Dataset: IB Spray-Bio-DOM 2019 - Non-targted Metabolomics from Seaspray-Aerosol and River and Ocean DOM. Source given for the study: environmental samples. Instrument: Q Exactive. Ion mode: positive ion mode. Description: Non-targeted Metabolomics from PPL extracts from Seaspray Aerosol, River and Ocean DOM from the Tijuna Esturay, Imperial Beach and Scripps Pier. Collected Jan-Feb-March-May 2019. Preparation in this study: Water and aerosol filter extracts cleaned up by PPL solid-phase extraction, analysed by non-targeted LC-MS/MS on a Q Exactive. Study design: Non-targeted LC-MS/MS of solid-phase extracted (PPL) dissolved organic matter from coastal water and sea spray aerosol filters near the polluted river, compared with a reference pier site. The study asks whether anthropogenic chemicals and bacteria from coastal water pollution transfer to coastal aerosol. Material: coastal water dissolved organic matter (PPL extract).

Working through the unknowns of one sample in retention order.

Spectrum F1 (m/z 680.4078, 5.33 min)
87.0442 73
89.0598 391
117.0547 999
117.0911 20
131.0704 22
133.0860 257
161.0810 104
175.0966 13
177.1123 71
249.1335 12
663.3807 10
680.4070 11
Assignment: Tentatively COC(=O)COCCOCCOCCOCCOCCOCCOCCOCCOCCOCCOCCOCCOCCO (C29H58O16, [M+NH4]+). Class: Carboxylic acids and derivatives. Estimated probability 0.69.
Peak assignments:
  87.0442: C4H7O2+
  89.0598: C4H9O2+
  117.0547: C5H9O3+
  161.0810: C7H13O4+
  177.1123: C8H17O4+
  680.4070: C29H62NO16+ precursor
Structure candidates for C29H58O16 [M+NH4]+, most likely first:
  COC(=O)COCCOCCOCCOCCOCCOCCOCCOCCOCCOCCOCCOCCOCCO 69%
  O=C(O)CCOCCOCCOCCOCCOCCOCCOCCOCCOCCOCCOCCOCCOCCO 3%
  not listed 28%

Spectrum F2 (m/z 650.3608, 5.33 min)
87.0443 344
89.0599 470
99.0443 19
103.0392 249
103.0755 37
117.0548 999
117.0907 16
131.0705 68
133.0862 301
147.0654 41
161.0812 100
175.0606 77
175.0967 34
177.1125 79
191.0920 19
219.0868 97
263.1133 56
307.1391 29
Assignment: Tentatively COC(=O)COCCOCCOCCOCCOCCOCCOCCOCCOCCOCCOCCOCC(=O)O (C27H52O16, [M+NH4]+). Estimated probability 0.69.
Peak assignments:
  87.0443: C4H7O2+
  89.0599: C4H9O2+
  103.0392: C4H7O3+
  117.0548: C5H9O3+
  131.0705: C6H11O3+
  147.0654: C6H11O4+
  161.0812: C7H13O4+
  175.0606: C7H11O5+
  177.1125: C8H17O4+
  219.0868: C9H15O6+
  263.1133: C11H19O7+
Structure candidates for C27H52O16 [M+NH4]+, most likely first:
  COC(=O)COCCOCCOCCOCCOCCOCCOCCOCCOCCOCCOCCOCC(=O)O 69%
  not listed 31%

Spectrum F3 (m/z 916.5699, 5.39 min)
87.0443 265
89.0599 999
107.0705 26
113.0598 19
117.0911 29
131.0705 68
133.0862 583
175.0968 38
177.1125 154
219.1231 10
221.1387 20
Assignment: [M+NH4]+ of C40H82O21, probably OCCOCCOCCOCCOCCOCCOCCOCCOCCOCCOCCOCCOCCOCCOCCOCCOCCOCCOCCOCCO. Class: Organooxygen compounds. Estimated probability 0.77.
Peak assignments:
  87.0443: C4H7O2+
  89.0599: C4H9O2+
  131.0705: C6H11O3+
  177.1125: C8H17O4+
Structure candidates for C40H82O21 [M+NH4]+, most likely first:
  OCCOCCOCCOCCOCCOCCOCCOCCOCCOCCOCCOCCOCCOCCOCCOCCOCCOCCOCCOCCO 77%
  not listed 23%

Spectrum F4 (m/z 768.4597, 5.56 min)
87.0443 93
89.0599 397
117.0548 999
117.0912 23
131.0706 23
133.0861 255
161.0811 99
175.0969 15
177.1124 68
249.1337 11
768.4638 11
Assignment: Tentatively COC(=O)COCCOCCOCCOCCOCCOCCOCCOCCOCCOCCOCCOCCOCCOCCOCCO (C33H66O18, [M+NH4]+). Class: Carboxylic acids and derivatives. Estimated probability 0.52.
Peak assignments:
  87.0443: C4H7O2+
  89.0599: C4H9O2+
  117.0548: C5H9O3+
  161.0811: C7H13O4+
  177.1124: C8H17O4+
  768.4638: C33H70NO18+ precursor
Structure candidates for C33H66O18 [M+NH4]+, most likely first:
  COC(=O)COCCOCCOCCOCCOCCOCCOCCOCCOCCOCCOCCOCCOCCOCCOCCO 52%
  O=C(O)CCOCCOCCOCCOCCOCCOCCOCCOCCOCCOCCOCCOCCOCCOCCOCCO 9%
  not listed 39%

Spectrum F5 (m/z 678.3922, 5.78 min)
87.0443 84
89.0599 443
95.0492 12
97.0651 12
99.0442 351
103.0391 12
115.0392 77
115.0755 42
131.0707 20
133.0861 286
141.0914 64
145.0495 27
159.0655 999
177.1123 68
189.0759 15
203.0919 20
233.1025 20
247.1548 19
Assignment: Small ions: 159.0655 C7H11O4+, 141.0914 C8H13O2+, 115.0392 C5H7O3+, 99.0442 C5H7O2+, 89.0599 C4H9O2+, 87.0443 C4H7O2+. Commonly read as 89.0599 (polyethylene glycol unit), though other structures fit. Formula candidates: C29H60NO16+ 0.44.

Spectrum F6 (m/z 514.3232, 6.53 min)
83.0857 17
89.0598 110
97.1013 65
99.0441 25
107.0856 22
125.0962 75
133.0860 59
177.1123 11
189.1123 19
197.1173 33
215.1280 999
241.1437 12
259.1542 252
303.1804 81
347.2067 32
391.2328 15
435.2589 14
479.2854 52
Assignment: Ion C23H48NO11+, likely [M+NH4]+ of C23H44O11; structure open. Estimated probability 0.88.
Peak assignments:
  89.0598: C4H9O2+
  97.1013: C7H13+
  125.0962: C8H13O+
  215.1280: C11H19O4+
  259.1542: C13H23O5+
  479.2854: C23H43O10+ (loss of H2O + NH3)
Structure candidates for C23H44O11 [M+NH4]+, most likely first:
  O=C(O)CCCCCCCC(=O)OCCOCCOCCOCCOCCOCCOCCO (in silico) 15%
  O=C(CCCCCCCC(=O)OCCOCCOCCOCCO)OCCOCCOCCO (in silico) 7%
  not listed 78%

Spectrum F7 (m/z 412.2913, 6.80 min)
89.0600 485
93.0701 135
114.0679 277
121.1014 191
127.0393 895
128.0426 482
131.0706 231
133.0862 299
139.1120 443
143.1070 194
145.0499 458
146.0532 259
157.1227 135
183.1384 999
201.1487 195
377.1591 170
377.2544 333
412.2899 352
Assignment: Ion C19H42NO8+, likely [M+NH4]+ of C19H38O8; structure open. This scan alone may not settle the call. Estimated probability 0.92.
Peak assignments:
  89.0600: C4H9O2+
  93.0701: C7H9+
  121.1014: C9H13+
  127.0393: C6H7O3+
  131.0706: C6H11O3+
  139.1120: C9H15O+
  143.1070: C8H15O2+
  145.0499: C6H9O4+
  157.1227: C9H17O2+
  183.1384: C11H19O2+
  201.1487: C11H21O3+
  377.2544: C19H37O7+ (loss of H2O + NH3)
  412.2899: C19H42NO8+ precursor

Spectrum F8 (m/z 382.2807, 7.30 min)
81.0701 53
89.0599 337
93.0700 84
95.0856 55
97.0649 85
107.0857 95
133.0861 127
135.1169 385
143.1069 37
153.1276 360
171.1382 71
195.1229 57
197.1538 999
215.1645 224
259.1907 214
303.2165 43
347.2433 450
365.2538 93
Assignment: Tentatively O=C(CCCCCCCCCO)OCCOCCOCCOCCO or a related isomer (C18H36O7, [M+NH4]+). Estimated probability 0.51.
Peak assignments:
  81.0701: C6H9+
  89.0599: C4H9O2+
  93.0700: C7H9+
  95.0856: C7H11+
  97.0649: C6H9O+
  107.0857: C8H11+
  135.1169: C10H15+
  153.1276: C10H17O+
  171.1382: C10H19O2+
  195.1229: C8H19O5+ (loss of C10H21NO2)
  197.1538: C12H21O2+ (loss of C6H19NO5)
  303.2165: C16H31O5+ (loss of C2H9NO2)
  347.2433: C18H35O6+ (loss of H2O + NH3)
  365.2538: C18H37O7+ (loss of NH3)
Structure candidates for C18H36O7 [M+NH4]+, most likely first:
  O=C(CCCCCCCCCO)OCCOCCOCCOCCO 37%
  not listed 63%

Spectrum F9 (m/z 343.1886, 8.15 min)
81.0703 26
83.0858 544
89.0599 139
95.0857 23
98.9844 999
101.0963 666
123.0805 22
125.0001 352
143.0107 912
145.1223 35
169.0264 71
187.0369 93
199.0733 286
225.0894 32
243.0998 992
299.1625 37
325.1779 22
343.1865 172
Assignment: Tentatively bis(2-butoxyethyl) 2-hydroxyethyl phosphate, CCCCOCCOP(=O)(OCCO)OCCOCCCC (C14H31O7P, [M+H]+). Class: Organic phosphoric acids and derivatives. Estimated probability 0.63.
Peak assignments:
  83.0858: C6H11+
  89.0599: C4H9O2+
  98.9844: H4O4P+
  101.0963: C6H13O+
  125.0001: C2H6O4P+
  143.0107: C2H8O5P+
  169.0264: C4H10O5P+ (loss of C10H22O2)
  187.0369: C4H12O6P+ (loss of C10H20O)
  199.0733: C6H16O5P+ (loss of C8H16O2)
  243.0998: C8H20O6P+ (loss of C6H12O)
  343.1865: C14H32O7P+ precursor
Structure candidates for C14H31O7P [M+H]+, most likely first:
  bis(2-butoxyethyl) 2-hydroxyethyl phosphate, CCCCOCCOP(=O)(OCCO)OCCOCCCC 63%
  CCCCOCCOCCOP(=O)(O)OCCOCCCC (in silico) 5%
  not listed 32%

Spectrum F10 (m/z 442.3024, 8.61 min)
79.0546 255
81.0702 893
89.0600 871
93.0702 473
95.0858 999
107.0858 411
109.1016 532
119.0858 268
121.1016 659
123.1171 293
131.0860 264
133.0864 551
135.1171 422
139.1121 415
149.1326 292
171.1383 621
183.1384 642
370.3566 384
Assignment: Formula candidates: C20H44NO9+ 0.73. If C20H44NO9+: peaks explained: 183.1384 C11H19O2+, 171.1383 C10H19O2+, 149.1326 C11H17+, 139.1121 C9H15O+, 135.1171 C10H15+, 131.0860 C10H11+, 123.1171 C9H15+, 121.1016 C9H13+, 119.0858 C9H11+, 109.1016 C8H13+, 107.0858 C8H11+, 95.0858 C7H11+, 93.0702 C7H9+, 89.0600 C4H9O2+, 81.0702 C6H9+, 79.0546 C6H7+.

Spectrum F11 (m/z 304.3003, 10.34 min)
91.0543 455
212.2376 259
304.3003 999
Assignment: [M]+ of C21H38N: Benzododecinium, CCCCCCCCCCCC[N+](C)(C)Cc1ccccc1, or an isomer much like it. Class: Benzene and substituted derivatives. Estimated probability 0.97.
Peak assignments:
  91.0543: C7H7+
  212.2376: C14H30N+ (loss of C7H8)
  304.3003: C21H38N+ precursor
Structure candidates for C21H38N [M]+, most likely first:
  Benzododecinium, CCCCCCCCCCCC[N+](C)(C)Cc1ccccc1 97%
  not listed 3%

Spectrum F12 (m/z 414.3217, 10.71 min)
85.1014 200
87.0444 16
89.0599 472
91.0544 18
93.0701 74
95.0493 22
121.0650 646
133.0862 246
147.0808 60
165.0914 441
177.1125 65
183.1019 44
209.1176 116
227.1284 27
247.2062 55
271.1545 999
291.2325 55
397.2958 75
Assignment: Ion C23H44NO5+, likely [M+NH4]+ of C23H40O5; structure open. Estimated probability 1.00.
Peak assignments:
  85.1014: C6H13+
  93.0701: C7H9+
  121.0650: C8H9O+
  147.0808: C10H11O+
  165.0914: C10H13O2+
  183.1019: C10H15O3+
  209.1176: C12H17O3+
  271.1545: C14H23O5+ (loss of C9H21N)
  397.2958: C23H41O5+ (loss of NH3)
Structure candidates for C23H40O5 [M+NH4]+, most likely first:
  CCCCCCC(C)(C)c1ccc(OCCOCCOCCOCCO)cc1 30%
  not listed 70%

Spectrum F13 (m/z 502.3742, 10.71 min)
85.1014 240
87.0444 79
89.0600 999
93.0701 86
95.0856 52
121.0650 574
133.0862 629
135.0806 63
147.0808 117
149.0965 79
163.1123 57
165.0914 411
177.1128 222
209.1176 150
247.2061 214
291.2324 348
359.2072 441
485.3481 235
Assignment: Tentatively CCCCCCCCCc1ccc(OCCOCCOCCOCCOCCOCCO)cc1 or a related isomer (C27H48O7, [M+NH4]+). Class: Benzene and substituted derivatives. Estimated probability 0.51.
Peak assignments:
  85.1014: C6H13+
  87.0444: C4H7O2+
  93.0701: C7H9+
  95.0856: C7H11+
  121.0650: C8H9O+
  135.0806: C9H11O+
  147.0808: C10H11O+
  149.0965: C10H13O+
  163.1123: C11H15O+
  165.0914: C10H13O2+
  209.1176: C12H17O3+
  247.2061: C17H27O+
  359.2072: C18H31O7+ (loss of C9H21N)
  485.3481: C27H49O7+ (loss of NH3)
Structure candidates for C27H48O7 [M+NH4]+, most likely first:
  CCCCCCC(C)(C)c1ccc(OCCOCCOCCOCCOCCOCCO)cc1 21%
  CCCCCCCCCc1ccc(OCCOCCOCCOCCOCCOCCO)cc1 14%
  not listed 65%

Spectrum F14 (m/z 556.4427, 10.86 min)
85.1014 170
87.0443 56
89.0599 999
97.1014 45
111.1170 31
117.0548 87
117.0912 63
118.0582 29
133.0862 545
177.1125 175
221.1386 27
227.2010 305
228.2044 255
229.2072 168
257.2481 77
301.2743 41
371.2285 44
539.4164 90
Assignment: Tentatively Octaethylene glycol monododecyl ether, CCCCCCCCCCCCOCCOCCOCCOCCOCCOCCOCCOCCO or a related isomer (C28H58O9, [M+NH4]+). Class: Organooxygen compounds. Estimated probability 0.56.
Peak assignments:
  85.1014: C6H13+
  87.0443: C4H7O2+
  89.0599: C4H9O2+
  97.1014: C7H13+
  117.0548: C5H9O3+
  117.0912: C6H13O2+
  177.1125: C8H17O4+
  227.2010: C14H27O2+
  257.2481: C16H33O2+
  301.2743: C18H37O3+
  371.2285: C16H35O9+ (loss of C12H27N)
  539.4164: C28H59O9+ (loss of NH3)
Structure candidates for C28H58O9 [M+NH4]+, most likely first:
  Octaethylene glycol monododecyl ether, CCCCCCCCCCCCOCCOCCOCCOCCOCCOCCOCCOCCO 56%
  not listed 44%

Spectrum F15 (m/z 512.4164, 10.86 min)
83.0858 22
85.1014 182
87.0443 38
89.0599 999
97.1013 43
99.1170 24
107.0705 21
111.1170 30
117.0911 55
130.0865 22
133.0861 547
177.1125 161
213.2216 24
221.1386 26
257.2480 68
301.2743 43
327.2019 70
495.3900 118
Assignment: Likely Dodecylheptaglycol, CCCCCCCCCCCCOCCOCCOCCOCCOCCOCCOCCO or a close isomer (C26H54O8, [M+NH4]+). Class: Organooxygen compounds. Estimated probability 0.70.
Peak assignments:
  85.1014: C6H13+
  89.0599: C4H9O2+
  97.1013: C7H13+
  117.0911: C6H13O2+
  177.1125: C8H17O4+
  257.2480: C16H33O2+
  327.2019: C14H31O8+ (loss of C12H27N)
  495.3900: C26H55O8+ (loss of NH3)
Structure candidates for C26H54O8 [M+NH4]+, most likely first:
  Dodecylheptaglycol, CCCCCCCCCCCCOCCOCCOCCOCCOCCOCCOCCO 70%
  not listed 30%
